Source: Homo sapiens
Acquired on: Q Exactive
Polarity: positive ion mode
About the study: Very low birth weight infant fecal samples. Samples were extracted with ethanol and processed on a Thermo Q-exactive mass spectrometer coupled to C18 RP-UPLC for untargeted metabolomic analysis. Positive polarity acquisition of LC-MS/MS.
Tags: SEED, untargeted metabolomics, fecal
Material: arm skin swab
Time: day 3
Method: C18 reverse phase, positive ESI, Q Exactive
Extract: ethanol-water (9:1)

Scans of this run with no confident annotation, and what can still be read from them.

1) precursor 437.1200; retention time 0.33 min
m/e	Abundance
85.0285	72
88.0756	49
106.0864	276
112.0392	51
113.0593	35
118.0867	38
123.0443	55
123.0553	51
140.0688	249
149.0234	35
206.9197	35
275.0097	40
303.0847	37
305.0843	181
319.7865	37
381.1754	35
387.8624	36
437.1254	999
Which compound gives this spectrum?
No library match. Formula: undetermined. By mass alone: 118.0867 C5H12NO2+, 112.0392 C5H6NO2+, 106.0864 C4H12NO2+, 88.0756 C4H10NO+, 85.0285 C4H5O2+.

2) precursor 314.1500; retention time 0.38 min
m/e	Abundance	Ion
89.0599	158
97.0286	51	C5H5O2+
105.0337	153	C7H5O+
135.0653	48
149.0600	999	C9H9O2+ (loss of C8H11N3O)
Identity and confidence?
C17H20N3O3+; most likely C17H19N3O3 as [M+H]+. No structure assigned.

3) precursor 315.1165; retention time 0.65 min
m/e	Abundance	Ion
105.0337	163	C7H5O+
140.0683	56	C5H11NNaO2+ (loss of C6H9NO5)
149.0600	999	C9H9O2+ (loss of C2H11N2NaO5)
150.0633	95
Identity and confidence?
Best ion formula, uncertain: C11H20N2NaO7+. Another ion of the same compound would help confirm this.

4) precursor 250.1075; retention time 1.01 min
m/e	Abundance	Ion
59.0497	83	C3H7O+ (loss of C10H9NO3)
81.0702	44	C6H9+ (loss of C7H7NO4)
82.0654	137	C5H8N+ (loss of C8H8O4)
130.0651	43	C9H8N+ (loss of C4H8O4)
158.0604	177	C10H8NO+ (loss of C3H8O3)
169.0497	119	C8H9O4+ (loss of C5H7N)
186.0553	999	C11H8NO2+ (loss of C2H8O2)
187.0591	138
190.0870	72	C11H12NO2+ (loss of C2H4O2)
197.1174	56
203.0573	54
218.0817	610	C12H12NO3+ (loss of CH4O)
219.0851	78
Which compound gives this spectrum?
C13H16NO4+; most likely C13H15NO4 as [M+H]+. No structure assigned.

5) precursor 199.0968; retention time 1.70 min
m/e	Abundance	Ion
93.0701	174	C7H9+ (loss of C3H6O4)
95.0493	943	C6H7O+ (loss of C4H8O3)
97.0650	150	C6H9O+ (loss of C4H6O3)
99.0442	288	C5H7O2+ (loss of C5H8O2)
107.0857	107	C8H11+ (loss of C2H4O4)
111.0806	167	C7H11O+ (loss of C3H4O3)
121.0650	92	C8H9O+ (loss of C2H6O3)
123.0443	222	C7H7O2+ (loss of C3H8O2)
123.0806	104
135.0806	394	C9H11O+ (loss of CH2O2 + H2O)
139.0756	174	C8H11O2+ (loss of C2H4O2)
140.0470	999	C7H8O3+•
141.0502	91
153.0913	173	C9H13O2+ (loss of CH2O2)
155.0705	233	C8H11O3+ (loss of C2H4O)
163.0756	437	C10H11O2+ (loss of 2 H2O)
181.0862	869	C10H13O3+ (loss of H2O)
182.0897	102
Identity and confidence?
The ion is C10H15O4+. A better scan would help confirm this.

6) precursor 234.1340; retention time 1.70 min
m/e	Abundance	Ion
98.9756	74
99.0442	151	C5H7O2+ (loss of C5H13NO3)
102.0916	61
111.0807	564	C7H11O+ (loss of C3H9NO4)
116.9862	52
139.0756	999	C8H11O2+ (loss of C2H9NO3)
140.0789	93
147.1172	49
157.0863	216	C8H13O3+ (loss of C2H7NO2)
158.9969	122
177.0072	79
189.1278	42
213.0782	105
217.1098	56
222.0837	44
Which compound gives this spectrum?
C10H20NO5+; most likely C10H16O5 as [M+NH4]+. No structure assigned. A better scan would help confirm this.

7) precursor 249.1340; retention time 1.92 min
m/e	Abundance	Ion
55.0547	176	C4H7+ (loss of C7H14O6)
83.0857	999	C6H11+ (loss of C5H10O6)
95.0856	197	C7H11+ (loss of C4H10O6)
111.0805	575	C7H11O+ (loss of C4H10O5)
129.0701	311	C10H9+ (loss of CH12O6)
131.0856	558	C10H11+ (loss of CH10O6)
157.0653	218
157.0860	291	C8H13O3+ (loss of C3H8O3)
159.0806	979	C11H11O+ (loss of H10O5)
161.0962	304
171.0804	218
175.0967	908	C8H15O4+ (loss of C3H6O2)
187.0755	680
189.0911	409
204.0784	415
213.1122	844	C11H17O4+ (loss of 2 H2O)
231.1012	257
231.1228	367	C11H19O5+ (loss of H2O)
Best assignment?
Tentatively the lipid MG 8:1;O2 (C11H20O6, [M+H]+).

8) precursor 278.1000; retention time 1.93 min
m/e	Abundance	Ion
58.0656	46	C3H8N+
81.0701	41	C6H9+ (loss of C6H8NNaO5)
95.0857	30	C7H11+ (loss of C5H6NNaO5)
97.0650	25	C6H9O+ (loss of C6H8NNaO4)
99.0443	39	C5H7O2+ (loss of C7H10NNaO3)
109.0650	49	C7H9O+ (loss of C5H8NNaO4)
123.0806	25
123.1170	42	C9H15+ (loss of C3H2NNaO5)
125.0597	25	C7H9O2+ (loss of C5H8NNaO3)
129.0523	52	C4H10NaO3+ (loss of C8H7NO2)
149.0235	25	C8H5O3+ (loss of C4H12NNaO2)
171.1258	106
202.1075	35	C9H16NO4+ (loss of C3HNaO)
232.0610	51
255.0353	38
262.0708	90
263.0780	63	C11H14NNaO5+•
278.1022	999	precursor
What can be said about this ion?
Best ion formula, uncertain: C12H17NNaO5+.

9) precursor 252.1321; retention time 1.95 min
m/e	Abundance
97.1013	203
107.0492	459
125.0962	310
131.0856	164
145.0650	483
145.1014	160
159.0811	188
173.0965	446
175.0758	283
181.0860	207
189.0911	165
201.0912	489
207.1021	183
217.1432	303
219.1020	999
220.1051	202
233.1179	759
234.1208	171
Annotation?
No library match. Formula: undetermined. By mass alone: 97.1013 C7H13+.

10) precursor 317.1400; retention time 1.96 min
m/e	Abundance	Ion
95.0492	425	C6H7O+
99.0441	999	C5H7O2+
109.0650	269	C7H9O+
123.0805	348
125.0598	298	C7H9O2+ (loss of C11H12O3)
137.0599	820	C8H9O2+ (loss of C10H12O3)
149.0600	500	C9H9O2+ (loss of C9H12O3)
151.0756	656	C9H11O2+ (loss of C9H10O3)
153.0911	318	C9H13O2+ (loss of C9H8O3)
165.0911	293	C10H13O2+ (loss of C8H8O3)
175.0756	402	C11H11O2+ (loss of C7H10O3)
183.1018	641	C10H15O3+ (loss of C8H6O2)
237.1486	363
263.1278	245	C15H19O4+ (loss of C3H2O)
265.1434	812
271.0965	245	C16H15O4+ (loss of C2H6O)
281.1391	349
283.1535	576
Best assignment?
C18H21O5+; most likely C18H20O5 as [M+H]+. No structure assigned. A better scan would help confirm this.

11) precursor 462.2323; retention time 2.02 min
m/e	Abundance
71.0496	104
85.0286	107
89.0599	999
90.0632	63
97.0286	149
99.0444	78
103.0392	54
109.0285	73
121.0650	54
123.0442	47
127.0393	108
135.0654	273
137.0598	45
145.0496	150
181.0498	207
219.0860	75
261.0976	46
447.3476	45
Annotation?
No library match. Formula candidates: C21H36NO10+ (93% of fragment height). By mass alone: 103.0392 C4H7O3+, 89.0599 C4H9O2+, 85.0286 C4H5O2+, 71.0496 C4H7O+.

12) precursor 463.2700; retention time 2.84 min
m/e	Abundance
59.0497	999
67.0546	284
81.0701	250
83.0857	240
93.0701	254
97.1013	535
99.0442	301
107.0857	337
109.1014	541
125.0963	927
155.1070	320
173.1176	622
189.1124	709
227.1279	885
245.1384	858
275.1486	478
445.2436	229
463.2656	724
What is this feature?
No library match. Formula candidates: C26H39O7+ (96% of fragment height). By mass alone: 109.1014 C8H13+, 107.0857 C8H11+, 97.1013 C7H13+, 93.0701 C7H9+, 83.0857 C6H11+, 81.0701 C6H9+, 67.0546 C5H7+, 59.0497 C3H7O+.

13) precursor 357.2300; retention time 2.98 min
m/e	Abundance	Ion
67.0547	318	C5H7+
71.0496	333	C4H7O+
81.0702	525	C6H9+
83.0858	323	C6H11+
93.0701	421	C7H9+
95.0493	391	C6H7O+
95.0857	999	C7H11+
97.1013	360	C7H13+
99.0442	847	C5H7O2+
99.0805	312	C6H11O+
107.0857	554	C8H11+
109.1014	498	C8H13+
123.0805	480
125.0963	667
133.1013	323	C10H13+
141.0912	422	C8H13O2+
153.0913	327	C9H13O2+
169.0865	327	C9H13O3+ (loss of C10H20O3)
Which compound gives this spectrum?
Best ion formula, uncertain: C19H33O6+. Another ion of the same compound would help confirm this.

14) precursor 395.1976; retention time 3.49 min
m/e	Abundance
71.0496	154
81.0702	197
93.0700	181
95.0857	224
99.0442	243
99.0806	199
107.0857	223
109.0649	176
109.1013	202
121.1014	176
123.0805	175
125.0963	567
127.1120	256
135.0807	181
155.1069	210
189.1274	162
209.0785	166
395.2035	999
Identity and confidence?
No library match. Formula candidates: C23H27N2O4+ (95% of fragment height). By mass alone: 121.1014 C9H13+, 109.1013 C8H13+, 107.0857 C8H11+, 95.0857 C7H11+, 93.0700 C7H9+, 81.0702 C6H9+.

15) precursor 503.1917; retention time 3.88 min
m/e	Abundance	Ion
59.0497	69	C3H7O+
81.0701	72	C6H9+
95.0858	73	C7H11+
99.0443	73	C5H7O2+
105.0337	306	C7H5O+
107.0858	52	C8H11+
109.1013	55	C8H13+
125.0963	81
149.0601	999	C9H9O2+
150.0634	82
163.0756	154	C10H11O2+
193.0863	81	C11H13O3+
315.1558	42
319.1548	73	C18H23O5+ (loss of C8H8O5)
What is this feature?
Best ion formula, uncertain: C26H31O10+. A better scan would help confirm this.
Ranked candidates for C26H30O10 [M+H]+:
O=C(CCC(=O)OCCOCCOC(=O)c1ccccc1)OCCOCCOC(=O)c1ccccc1 (in silico) (10%)
other (90%)

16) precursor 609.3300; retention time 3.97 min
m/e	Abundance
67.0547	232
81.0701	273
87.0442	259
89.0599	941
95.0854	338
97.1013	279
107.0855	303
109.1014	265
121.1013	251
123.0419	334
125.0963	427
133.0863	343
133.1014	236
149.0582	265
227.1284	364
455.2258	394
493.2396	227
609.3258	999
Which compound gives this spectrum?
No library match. Formula: undetermined. By mass alone: 133.1014 C10H13+, 121.1013 C9H13+, 109.1014 C8H13+, 107.0855 C8H11+, 97.1013 C7H13+, 95.0854 C7H11+, 89.0599 C4H9O2+, 87.0442 C4H7O2+, 81.0701 C6H9+, 67.0547 C5H7+.

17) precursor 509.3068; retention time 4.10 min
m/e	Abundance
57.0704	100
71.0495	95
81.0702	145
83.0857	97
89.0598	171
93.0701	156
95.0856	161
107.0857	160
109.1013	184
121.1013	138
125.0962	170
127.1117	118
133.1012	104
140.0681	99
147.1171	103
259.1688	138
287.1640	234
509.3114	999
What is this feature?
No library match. Formula: undetermined. By mass alone: 147.1171 C11H15+, 133.1012 C10H13+, 121.1013 C9H13+, 109.1013 C8H13+, 107.0857 C8H11+, 95.0856 C7H11+, 93.0701 C7H9+, 89.0598 C4H9O2+, 83.0857 C6H11+, 81.0702 C6H9+, 57.0704 C4H9+.

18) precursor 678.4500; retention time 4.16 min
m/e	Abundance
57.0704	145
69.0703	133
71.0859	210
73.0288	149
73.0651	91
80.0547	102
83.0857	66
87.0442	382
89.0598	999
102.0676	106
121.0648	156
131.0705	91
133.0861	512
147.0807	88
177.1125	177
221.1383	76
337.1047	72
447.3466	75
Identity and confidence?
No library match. Formula: undetermined. By mass alone: 89.0598 C4H9O2+, 87.0442 C4H7O2+, 83.0857 C6H11+, 73.0288 C3H5O2+, 71.0859 C5H11+, 69.0703 C5H9+, 57.0704 C4H9+.

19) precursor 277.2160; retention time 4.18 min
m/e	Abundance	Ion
67.0546	359	C5H7+
71.0859	660	C5H11+
79.0545	502	C6H7+ (loss of C10H23NaO2)
81.0701	628	C6H9+ (loss of C10H21NaO2)
91.0543	217	C7H7+ (loss of C9H23NaO2)
93.0700	999	C7H9+ (loss of C9H21NaO2)
95.0856	485	C7H11+ (loss of C9H19NaO2)
99.0805	440	C6H11O+ (loss of C10H19NaO)
105.0700	223	C8H9+ (loss of C8H21NaO2)
107.0856	678	C8H11+ (loss of C8H19NaO2)
119.0857	243	C9H11+ (loss of C7H19NaO2)
121.1013	667	C9H13+ (loss of C7H17NaO2)
133.1013	235	C10H13+ (loss of C6H17NaO2)
135.1169	756	C10H15+ (loss of C6H15NaO2)
149.1328	242	C11H17+ (loss of C5H13NaO2)
151.1119	210	C10H15O+ (loss of C6H15NaO)
179.1433	904	C12H19O+ (loss of C4H11NaO)
277.2162	806	precursor
Best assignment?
Best ion formula, uncertain: C16H30NaO2+. Another ion of the same compound would help confirm this.

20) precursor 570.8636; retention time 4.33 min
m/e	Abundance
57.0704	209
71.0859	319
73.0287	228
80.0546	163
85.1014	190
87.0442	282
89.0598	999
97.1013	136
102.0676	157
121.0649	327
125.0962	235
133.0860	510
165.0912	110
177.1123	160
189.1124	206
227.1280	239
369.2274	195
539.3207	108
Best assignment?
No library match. Formula: undetermined. By mass alone: 97.1013 C7H13+, 89.0598 C4H9O2+, 87.0442 C4H7O2+, 85.1014 C6H13+, 73.0287 C3H5O2+, 71.0859 C5H11+, 57.0704 C4H9+.

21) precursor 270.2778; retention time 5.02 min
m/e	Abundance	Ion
57.0705	132	C4H9+
67.0548	32	C5H7+
69.0702	56	C5H9+
71.0859	158	C5H11+ (loss of C12H25NO)
81.0701	55	C6H9+ (loss of C11H27NO)
85.1012	48	C6H13+ (loss of C11H23NO)
93.0700	20	C7H9+ (loss of C10H27NO)
95.0855	66	C7H11+ (loss of C10H25NO)
97.1011	40	C7H13+ (loss of C10H23NO)
109.1012	53	C8H13+ (loss of C9H23NO)
121.1011	41	C9H13+ (loss of C8H23NO)
133.1014	75
135.0027	52
135.1170	43	C10H15+ (loss of C7H21NO)
147.1168	23
158.1541	62	C9H20NO+ (loss of C8H16)
228.2319	50	C14H30NO+ (loss of C3H6)
270.2789	999	precursor
Annotation?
C17H36NO+; most likely C17H35NO as [M+H]+. No structure assigned. A better scan would help confirm this.
Ranked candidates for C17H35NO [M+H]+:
Heptadecanamide, CCCCCCCCCCCCCCCCC(N)=O (22%)
other (78%)

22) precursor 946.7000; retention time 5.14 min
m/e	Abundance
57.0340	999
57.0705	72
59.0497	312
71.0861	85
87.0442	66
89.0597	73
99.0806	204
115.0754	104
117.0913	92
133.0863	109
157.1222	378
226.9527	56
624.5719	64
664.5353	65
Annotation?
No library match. Formula: undetermined. By mass alone: 89.0597 C4H9O2+, 87.0442 C4H7O2+, 71.0861 C5H11+, 59.0497 C3H7O+, 57.0705 C4H9+, 57.0340 C3H5O+.

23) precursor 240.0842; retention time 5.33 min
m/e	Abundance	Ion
59.0497	100	C3H7O+ (loss of C6H8NNaO4)
86.0602	47	C4H8NO+ (loss of C5H7NaO4)
87.0442	637	C4H7O2+ (loss of C5H8NNaO3)
89.0598	67	C4H9O2+ (loss of C5H6NNaO3)
103.0754	40	C5H11O2+ (loss of C4H4NNaO3)
105.0337	169	C7H5O+ (loss of C2H10NNaO4)
133.0861	55	C6H13O3+ (loss of C3H2NNaO2)
158.0816	232	C7H12NO3+ (loss of C2H3NaO2)
163.0755	145
172.0970	999	C8H14NO3+ (loss of CHNaO2)
173.1004	93
240.0846	109	precursor
What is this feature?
Best ion formula, uncertain: C9H15NNaO5+. Another ion of the same compound would help confirm this.

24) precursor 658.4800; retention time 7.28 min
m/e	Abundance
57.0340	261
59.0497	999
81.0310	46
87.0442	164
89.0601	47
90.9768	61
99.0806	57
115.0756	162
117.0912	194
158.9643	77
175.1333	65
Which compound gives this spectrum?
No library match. Formula: undetermined. By mass alone: 87.0442 C4H7O2+, 59.0497 C3H7O+, 57.0340 C3H5O+.
